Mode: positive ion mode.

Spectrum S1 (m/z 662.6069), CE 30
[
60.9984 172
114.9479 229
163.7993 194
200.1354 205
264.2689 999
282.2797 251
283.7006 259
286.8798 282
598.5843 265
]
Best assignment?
Tentative composition C42H80NO4+. Retention time: 2.9 min.

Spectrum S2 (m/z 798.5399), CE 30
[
60.0818 18
86.0973 146 C5H12N+
125.0003 40
162.9559 128 C2H5KO4P+
184.0736 999 C5H15NO4P+
185.0769 17
186.0785 12
739.4755 18
]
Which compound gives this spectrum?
Probably PC 34:1, C42H82NO8P, as [M+K]+. Another ion of the same compound would help confirm this. Confidence 0.87. Retention time: 2.9 min.

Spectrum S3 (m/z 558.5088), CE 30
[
57.0711 818 C4H9+
71.0864 456 C5H11+
81.0708 214 C6H9+
83.0861 215 C6H11+
85.1020 367 C6H13+
91.0550 253 C7H7+
95.0861 495 C7H11+
109.1018 283 C8H13+
123.1174 282 C9H15+
285.2423 999
313.2760 843 C19H37O3+
369.3535 773
523.4706 921
541.4052 189
]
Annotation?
The ion is C33H68NO5+. Confidence 1.00. Retention time: 3.0 min.

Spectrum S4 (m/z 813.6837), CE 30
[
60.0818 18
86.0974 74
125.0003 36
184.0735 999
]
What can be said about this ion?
The ion is C47H94N2O6P+. Retention time: 3.1 min.

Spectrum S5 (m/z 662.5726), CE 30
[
51.9196 185
95.0865 335 C7H11+
109.1015 233 C8H13+
119.0860 203 C9H11+
269.2281 237 C20H29+
341.3060 999 C21H41O3+
347.1066 208
544.3959 207
]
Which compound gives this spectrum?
Ion C41H76NO5+, likely [M+NH4]+ of C41H72O5; structure open. Confidence 0.92. Retention time: 3.2 min.

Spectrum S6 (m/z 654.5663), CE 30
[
57.0709 525 C4H9+
60.0454 503
67.0553 300 C5H7+
69.0709 229 C5H9+
71.0865 630 C5H11+
81.0705 320 C6H9+
83.0864 375 C6H11+
85.1020 220 C6H13+
95.0863 489 C7H11+
109.1017 283 C8H13+
111.1173 230 C8H15+
135.1169 325 C10H15+
149.1327 218 C11H17+
172.1853 203
264.2684 296
355.2857 999 C21H39O4+
381.3023 248 C23H41O4+
409.3326 239 C25H45O4+
437.3637 338 C27H49O4+
465.3961 336 C29H53O4+
493.4242 253
576.9300 215
]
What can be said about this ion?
Tentative composition C39H76NO6+. Confidence 0.74. Retention time: 3.2 min.

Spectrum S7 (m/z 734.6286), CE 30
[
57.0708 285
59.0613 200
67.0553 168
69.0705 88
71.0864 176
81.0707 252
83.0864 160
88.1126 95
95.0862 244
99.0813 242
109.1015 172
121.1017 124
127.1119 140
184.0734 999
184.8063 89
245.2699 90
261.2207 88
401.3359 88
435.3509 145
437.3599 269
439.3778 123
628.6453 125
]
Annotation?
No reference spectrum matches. No confident formula. Retention time: 3.3 min.

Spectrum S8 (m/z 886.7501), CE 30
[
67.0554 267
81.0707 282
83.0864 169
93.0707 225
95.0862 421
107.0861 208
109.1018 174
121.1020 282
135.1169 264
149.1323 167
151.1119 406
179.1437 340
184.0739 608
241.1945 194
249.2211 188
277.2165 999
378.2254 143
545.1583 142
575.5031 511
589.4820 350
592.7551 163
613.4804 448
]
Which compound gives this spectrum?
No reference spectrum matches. No confident formula. Retention time: 3.4 min.

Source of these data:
Organism: Homo sapiens
Instrument: Thermo Q Exactive Orbitrap
Clinical group: healthy control
Material: whole blood
Method: reversed-phase C18, positive mode
Extract: methanol
Sample: chromatography: Reversed phase; Phenomenex Kinetex C18 (30 x 2.1mm,1.7um); disease state: Healthy control
Data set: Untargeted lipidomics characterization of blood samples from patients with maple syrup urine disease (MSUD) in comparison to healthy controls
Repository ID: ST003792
